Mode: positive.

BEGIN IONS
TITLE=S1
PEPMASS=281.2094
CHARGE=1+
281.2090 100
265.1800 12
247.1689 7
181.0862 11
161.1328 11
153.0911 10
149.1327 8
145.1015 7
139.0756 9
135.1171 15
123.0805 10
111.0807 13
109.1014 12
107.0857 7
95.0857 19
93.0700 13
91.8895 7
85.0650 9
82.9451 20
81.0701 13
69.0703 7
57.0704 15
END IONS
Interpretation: By mass alone: 161.1328 C12H17+, 149.1327 C11H17+, 139.0756 C8H11O2+, 123.0805 C8H11O+, 111.0807 C7H11O+, 109.1014 C8H13+, 107.0857 C8H11+, 95.0857 C7H11+, 93.0700 C7H9+, 85.0650 C5H9O+, 81.0701 C6H9+, 69.0703 C5H9+. tR 4.0 min.

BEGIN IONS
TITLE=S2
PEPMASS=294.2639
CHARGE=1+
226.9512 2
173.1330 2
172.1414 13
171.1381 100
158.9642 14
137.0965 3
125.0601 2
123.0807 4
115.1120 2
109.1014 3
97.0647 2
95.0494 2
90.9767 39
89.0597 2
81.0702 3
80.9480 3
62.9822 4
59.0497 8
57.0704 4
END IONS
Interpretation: By mass alone: 59.0497 C3H7O+. tR 4.0 min.

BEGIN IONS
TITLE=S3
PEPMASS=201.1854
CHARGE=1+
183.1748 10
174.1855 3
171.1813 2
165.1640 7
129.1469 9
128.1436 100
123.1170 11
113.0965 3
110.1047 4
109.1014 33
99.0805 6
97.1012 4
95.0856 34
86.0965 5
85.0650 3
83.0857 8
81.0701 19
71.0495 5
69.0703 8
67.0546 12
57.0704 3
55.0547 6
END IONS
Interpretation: C12H25O2+; most likely C12H24O2 as [M+H]+. No structure assigned. tR 4.0 min.
Ranked candidates for C12H24O2 [M+H]+: dodec-6-ene-1,12-diol, OCCCCCC=CCCCCCO, p=0.13; other, p=0.87
Fragment ions: 55.0547: C4H7+; 67.0546: C5H7+; 69.0703: C5H9+; 71.0495: C4H7O+; 81.0701: C6H9+; 83.0857: C6H11+; 95.0856: C7H11+; 97.1012: C7H13+; 99.0805: C6H11O+; 109.1014: C8H13+ (C4H12O2 lost); 123.1170: C9H15+ (C3H10O2 lost); 165.1640: C12H21+ (2 H2O lost); 183.1748: C12H23O+ (H2O lost)

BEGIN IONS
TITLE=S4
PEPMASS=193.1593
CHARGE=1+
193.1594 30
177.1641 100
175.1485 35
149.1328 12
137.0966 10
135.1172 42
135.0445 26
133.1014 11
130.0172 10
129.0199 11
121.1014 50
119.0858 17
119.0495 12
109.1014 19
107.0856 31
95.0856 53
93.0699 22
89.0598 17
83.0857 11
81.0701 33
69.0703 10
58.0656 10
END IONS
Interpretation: Composition C13H21O+; not identified further. Possibly formed in the source. tR 4.0 min.
Fragment ions: 69.0703: C5H9+; 81.0701: C6H9+; 83.0857: C6H11+; 93.0699: C7H9+; 95.0856: C7H11+ (C6H10O lost); 107.0856: C8H11+ (C5H10O lost); 109.1014: C8H13+ (C5H8O lost); 119.0858: C9H11+ (C4H10O lost); 121.1014: C9H13+ (C4H8O lost); 133.1014: C10H13+ (C3H8O lost); 135.1172: C10H15+ (C3H6O lost); 137.0966: C9H13O+ (C4H8 lost); 149.1328: C11H17+ (C2H4O lost); 175.1485: C13H19+ (H2O lost); 193.1594: C13H21O+ precursor

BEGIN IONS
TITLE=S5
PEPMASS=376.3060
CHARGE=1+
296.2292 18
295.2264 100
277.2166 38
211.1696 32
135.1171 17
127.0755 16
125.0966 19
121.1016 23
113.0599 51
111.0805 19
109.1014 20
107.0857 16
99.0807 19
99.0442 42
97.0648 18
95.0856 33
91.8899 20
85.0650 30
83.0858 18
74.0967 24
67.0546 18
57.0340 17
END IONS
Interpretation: Ion formula probably C20H42NO5+. tR 4.1 min.
Ranked candidates for C20H38O5 [M+NH4]+: 13,14-dihydro Prostaglandin F1-alpha, CCCCCC(O)CCC1C(O)CC(O)C1CCCCCCC(=O)O, p=0.14; 9,13-dihydroxy-12-ethoxy-10-octadecenoic acid, CCCCCC(O)C(C=CC(O)CCCCCCCC(=O)O)OCC, p=0.03; other, p=0.83
Fragment ions: 57.0340: C3H5O+; 67.0546: C5H7+; 74.0967: C4H12N+; 83.0858: C6H11+; 85.0650: C5H9O+; 95.0856: C7H11+; 97.0648: C6H9O+; 99.0442: C5H7O2+; 99.0807: C6H11O+; 107.0857: C8H11+; 109.1014: C8H13+; 111.0805: C7H11O+; 113.0599: C6H9O2+; 121.1016: C9H13+; 125.0966: C8H13O+; 127.0755: C7H11O2+; 135.1171: C10H15+; 277.2166: C18H29O2+ (C2H13NO3 lost); 295.2264: C18H31O3+ (C2H11NO2 lost)

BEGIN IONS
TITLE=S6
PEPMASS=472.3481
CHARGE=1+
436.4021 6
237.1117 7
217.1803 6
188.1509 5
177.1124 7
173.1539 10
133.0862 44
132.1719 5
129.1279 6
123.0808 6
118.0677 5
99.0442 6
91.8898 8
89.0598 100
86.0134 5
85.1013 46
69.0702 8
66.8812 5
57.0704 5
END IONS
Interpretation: [M+NH4]+ of C22H46O9; best candidate, uncertain: CCCCCCOCCOCCOCCOCCOCCOCCOCCOCCO. Class: Organooxygen compounds. tR 4.1 min.
Ranked candidates for C22H46O9 [M+NH4]+: CCCCCCOCCOCCOCCOCCOCCOCCOCCOCCO, p=0.57; CCC(C)CCOCCOCCOCCOCCOCCOCCOCCOCCO, p=0.08; other, p=0.35
Fragment ions: 57.0704: C4H9+; 69.0702: C5H9+; 85.1013: C6H13+; 89.0598: C4H9O2+; 99.0442: C5H7O2+; 123.0808: C8H11O+; 129.1279: C8H17O+; 133.0862: C6H13O3+; 173.1539: C10H21O2+; 177.1124: C8H17O4+; 217.1803: C12H25O3+; 237.1117: C13H17O4+

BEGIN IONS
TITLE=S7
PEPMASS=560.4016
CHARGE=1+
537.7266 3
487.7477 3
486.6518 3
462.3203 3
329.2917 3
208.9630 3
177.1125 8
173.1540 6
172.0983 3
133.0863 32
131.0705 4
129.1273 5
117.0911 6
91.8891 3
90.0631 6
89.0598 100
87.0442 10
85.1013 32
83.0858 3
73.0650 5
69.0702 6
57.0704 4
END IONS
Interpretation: [M+NH4]+ of C26H54O11; best candidate, uncertain: CCCCCCOCCOCCOCCOCCOCCOCCOCCOCCOCCOCCO. Class: Organooxygen compounds. tR 4.1 min.
Ranked candidates for C26H54O11 [M+NH4]+: CCCCCCOCCOCCOCCOCCOCCOCCOCCOCCOCCOCCO, p=0.51; CCC(C)CCOCCOCCOCCOCCOCCOCCOCCOCCOCCOCCO (in silico), p=0.03; other, p=0.46
Fragment ions: 69.0702: C5H9+; 73.0650: C4H9O+; 85.1013: C6H13+; 87.0442: C4H7O2+; 89.0598: C4H9O2+; 117.0911: C6H13O2+; 129.1273: C8H17O+; 133.0863: C6H13O3+; 173.1540: C10H21O2+; 177.1125: C8H17O4+

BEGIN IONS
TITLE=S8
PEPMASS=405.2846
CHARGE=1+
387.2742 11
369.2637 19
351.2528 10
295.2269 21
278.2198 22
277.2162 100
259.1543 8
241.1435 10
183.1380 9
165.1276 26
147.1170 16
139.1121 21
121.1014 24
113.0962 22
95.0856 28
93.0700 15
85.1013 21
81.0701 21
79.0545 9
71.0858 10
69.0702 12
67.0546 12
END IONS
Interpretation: A weak lead: MG 18:1;O3, C21H40O7, [M+H]+. tR 4.1 min.
Fragment ions: 67.0546: C5H7+; 69.0702: C5H9+; 71.0858: C5H11+; 79.0545: C6H7+; 81.0701: C6H9+; 85.1013: C6H13+; 93.0700: C7H9+; 95.0856: C7H11+; 113.0962: C7H13O+; 121.1014: C9H13+; 139.1121: C9H15O+; 147.1170: C11H15+; 165.1276: C11H17O+; 183.1380: C11H19O2+; 259.1543: C13H23O5+; 277.2162: C18H29O2+; 295.2269: C18H31O3+; 351.2528: C21H35O4+ (3 H2O lost); 369.2637: C21H37O5+ (2 H2O lost); 387.2742: C21H39O6+ (H2O lost)

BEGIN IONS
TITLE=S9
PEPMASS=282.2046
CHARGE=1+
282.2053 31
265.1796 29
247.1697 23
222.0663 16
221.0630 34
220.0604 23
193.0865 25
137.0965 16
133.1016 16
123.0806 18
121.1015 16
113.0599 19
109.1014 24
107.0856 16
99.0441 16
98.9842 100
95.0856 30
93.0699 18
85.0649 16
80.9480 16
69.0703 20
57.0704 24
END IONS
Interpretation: By mass alone: 123.0806 C8H11O+, 113.0599 C6H9O2+, 109.1014 C8H13+, 107.0856 C8H11+, 99.0441 C5H7O2+, 95.0856 C7H11+, 93.0699 C7H9+, 85.0649 C5H9O+, 69.0703 C5H9+, 57.0704 C4H9+. tR 4.2 min.

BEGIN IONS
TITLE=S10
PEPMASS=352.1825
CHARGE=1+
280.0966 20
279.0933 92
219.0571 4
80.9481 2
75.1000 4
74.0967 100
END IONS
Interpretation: Ranked ion formulas (unconfirmed): C23H27ClN+ 0.12. By mass alone: 74.0967 C4H12N+. tR 4.2 min.

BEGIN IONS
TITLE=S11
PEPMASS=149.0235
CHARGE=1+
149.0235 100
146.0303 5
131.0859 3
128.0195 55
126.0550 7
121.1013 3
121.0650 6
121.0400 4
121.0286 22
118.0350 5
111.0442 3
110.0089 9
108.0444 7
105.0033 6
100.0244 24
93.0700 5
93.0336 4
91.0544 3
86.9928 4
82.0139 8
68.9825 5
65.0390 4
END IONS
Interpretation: Composition C8H5O3+; not identified further. Possibly formed in the source. tR 4.2 min.

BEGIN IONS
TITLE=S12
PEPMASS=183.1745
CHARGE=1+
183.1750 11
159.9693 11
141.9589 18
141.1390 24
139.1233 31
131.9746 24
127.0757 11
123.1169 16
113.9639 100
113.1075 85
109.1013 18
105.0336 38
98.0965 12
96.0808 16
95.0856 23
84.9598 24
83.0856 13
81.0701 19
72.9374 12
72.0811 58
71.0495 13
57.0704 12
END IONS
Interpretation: C12H23O+; most likely C12H22O as [M+H]+. No structure assigned. Some main peaks are unassigned, so the spectrum may be mixed. tR 4.2 min.

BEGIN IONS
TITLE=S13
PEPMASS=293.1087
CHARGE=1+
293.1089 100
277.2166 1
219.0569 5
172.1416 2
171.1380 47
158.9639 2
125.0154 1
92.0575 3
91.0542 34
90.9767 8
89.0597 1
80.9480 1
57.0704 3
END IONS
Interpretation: By mass alone: 91.0542 C7H7+, 57.0704 C4H9+. tR 4.2 min.

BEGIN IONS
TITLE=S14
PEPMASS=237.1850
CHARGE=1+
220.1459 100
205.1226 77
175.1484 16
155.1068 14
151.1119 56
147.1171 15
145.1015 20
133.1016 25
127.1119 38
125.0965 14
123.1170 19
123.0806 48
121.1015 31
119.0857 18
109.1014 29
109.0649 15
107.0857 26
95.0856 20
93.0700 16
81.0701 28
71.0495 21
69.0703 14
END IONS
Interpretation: C15H25O2+; most likely C15H24O2 as [M+H]+. No structure assigned. tR 4.2 min.
Fragment ions: 69.0703: C5H9+; 71.0495: C4H7O+; 81.0701: C6H9+; 93.0700: C7H9+; 95.0856: C7H11+; 107.0857: C8H11+; 109.0649: C7H9O+; 109.1014: C8H13+; 119.0857: C9H11+; 121.1015: C9H13+; 123.0806: C8H11O+; 123.1170: C9H15+; 125.0965: C8H13O+; 127.1119: C8H15O+; 133.1016: C10H13+; 147.1171: C11H15+ (C4H10O2 lost); 151.1119: C10H15O+ (C5H10O lost); 155.1068: C9H15O2+ (C6H10 lost); 175.1484: C13H19+ (C2H6O2 lost)

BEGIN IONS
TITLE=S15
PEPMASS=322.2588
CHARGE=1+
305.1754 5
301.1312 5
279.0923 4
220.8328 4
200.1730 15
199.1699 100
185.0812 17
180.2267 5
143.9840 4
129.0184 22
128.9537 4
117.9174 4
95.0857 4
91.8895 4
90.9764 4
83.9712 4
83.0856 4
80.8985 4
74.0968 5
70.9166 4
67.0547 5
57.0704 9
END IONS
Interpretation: Composition C16H36NO5+; not identified further. A better scan would help confirm this. Some main peaks are unassigned, so the spectrum may be mixed. tR 4.3 min.

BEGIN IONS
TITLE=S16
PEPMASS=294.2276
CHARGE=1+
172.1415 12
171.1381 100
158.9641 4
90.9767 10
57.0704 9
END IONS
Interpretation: Composition C14H32NO5+; not identified further. Some main peaks are unassigned, so the spectrum may be mixed. tR 4.3 min.

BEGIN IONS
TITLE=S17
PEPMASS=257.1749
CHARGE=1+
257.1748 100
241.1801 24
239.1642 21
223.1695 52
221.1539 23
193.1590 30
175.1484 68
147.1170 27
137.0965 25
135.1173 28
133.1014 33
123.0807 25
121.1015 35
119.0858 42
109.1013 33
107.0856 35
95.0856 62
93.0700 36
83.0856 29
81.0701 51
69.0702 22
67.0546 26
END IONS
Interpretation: Likely the lipid FA 14:2;O2 (C14H24O4, [M+H]+). tR 4.3 min.
Fragment ions: 67.0546: C5H7+; 69.0702: C5H9+; 81.0701: C6H9+; 83.0856: C6H11+; 93.0700: C7H9+; 95.0856: C7H11+; 107.0856: C8H11+; 109.1013: C8H13+; 119.0858: C9H11+; 121.1015: C9H13+; 123.0807: C8H11O+; 133.1014: C10H13+; 135.1173: C10H15+; 137.0965: C9H13O+; 147.1170: C11H15+; 175.1484: C13H19+ (CH6O4 lost); 193.1590: C13H21O+ (CH2O2 + H2O lost); 221.1539: C14H21O2+ (2 H2O lost); 239.1642: C14H23O3+ (H2O lost); 257.1748: C14H25O4+ precursor

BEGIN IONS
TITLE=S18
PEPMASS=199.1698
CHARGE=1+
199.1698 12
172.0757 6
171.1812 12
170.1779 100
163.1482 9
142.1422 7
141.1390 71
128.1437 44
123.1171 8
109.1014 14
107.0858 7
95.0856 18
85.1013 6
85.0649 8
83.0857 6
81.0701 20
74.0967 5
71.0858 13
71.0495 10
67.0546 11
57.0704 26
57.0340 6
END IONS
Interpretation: C12H23O2+; most likely C12H22O2 as [M+H]+. No structure assigned. Some main peaks are unassigned, so the spectrum may be mixed. tR 4.3 min.

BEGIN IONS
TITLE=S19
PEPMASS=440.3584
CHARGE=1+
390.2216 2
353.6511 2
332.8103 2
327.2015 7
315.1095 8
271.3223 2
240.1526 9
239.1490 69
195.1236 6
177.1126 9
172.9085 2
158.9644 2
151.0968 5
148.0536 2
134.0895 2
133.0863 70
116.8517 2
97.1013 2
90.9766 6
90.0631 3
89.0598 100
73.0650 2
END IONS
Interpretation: C22H50NO7+; most likely C22H46O7 as [M+NH4]+. No structure assigned. tR 4.3 min.
Ranked candidates for C22H46O7 [M+NH4]+: OCCCCCCCCCCCCOCCOCCOCCOCCOCCO, p=0.21; CCCCCCCCCCC(O)COCCOCCOCCOCCOCCO, p=0.05; other, p=0.74
Fragment ions: 89.0598: C4H9O2+; 133.0863: C6H13O3+; 151.0968: C6H15O4+; 177.1126: C8H17O4+; 195.1236: C8H19O5+; 239.1490: C10H23O6+

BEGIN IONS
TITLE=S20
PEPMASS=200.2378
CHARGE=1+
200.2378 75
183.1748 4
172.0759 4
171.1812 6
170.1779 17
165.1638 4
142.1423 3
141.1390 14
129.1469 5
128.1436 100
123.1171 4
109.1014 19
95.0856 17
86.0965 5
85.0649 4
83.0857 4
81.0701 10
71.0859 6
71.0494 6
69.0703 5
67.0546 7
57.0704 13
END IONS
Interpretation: Ion formula probably C13H30N+. The call may need more than this one scan. tR 4.3 min.
Fragment ions: 57.0704: C4H9+; 69.0703: C5H9+; 71.0859: C5H11+; 83.0857: C6H11+; 86.0965: C5H12N+; 128.1436: C8H18N+ (C5H12 lost); 200.2378: C13H30N+ precursor

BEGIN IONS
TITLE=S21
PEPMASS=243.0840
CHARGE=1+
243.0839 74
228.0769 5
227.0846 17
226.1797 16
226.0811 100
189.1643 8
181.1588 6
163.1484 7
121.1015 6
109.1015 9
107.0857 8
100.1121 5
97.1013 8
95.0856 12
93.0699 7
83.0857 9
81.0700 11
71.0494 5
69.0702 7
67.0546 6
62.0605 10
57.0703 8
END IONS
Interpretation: By mass alone: 93.0699 C7H9+, 83.0857 C6H11+, 81.0700 C6H9+, 71.0494 C4H7O+, 69.0702 C5H9+, 67.0546 C5H7+, 62.0605 C2H8NO+, 57.0703 C4H9+. tR 4.3 min.

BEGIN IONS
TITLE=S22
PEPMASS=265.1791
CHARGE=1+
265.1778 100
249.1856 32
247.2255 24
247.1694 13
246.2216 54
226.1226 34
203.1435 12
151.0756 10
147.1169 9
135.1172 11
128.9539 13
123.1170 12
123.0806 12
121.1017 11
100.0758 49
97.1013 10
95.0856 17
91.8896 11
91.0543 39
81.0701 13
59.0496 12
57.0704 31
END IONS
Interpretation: Losses from the precursor: H2O to 247.1694. By mass alone: 151.0756 C9H11O2+, 147.1169 C11H15+, 135.1172 C10H15+, 123.1170 C9H15+, 123.0806 C8H11O+, 121.1017 C9H13+, 100.0758 C5H10NO+, 97.1013 C7H13+, 95.0856 C7H11+, 91.0543 C7H7+, 81.0701 C6H9+, 59.0496 C3H7O+, 57.0704 C4H9+. tR 4.3 min.

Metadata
Acquired on: Q Exactive
Run type: blank
Title: Mono-Colonized GF Reporter Mice
Keywords: Germ-free, Mouse
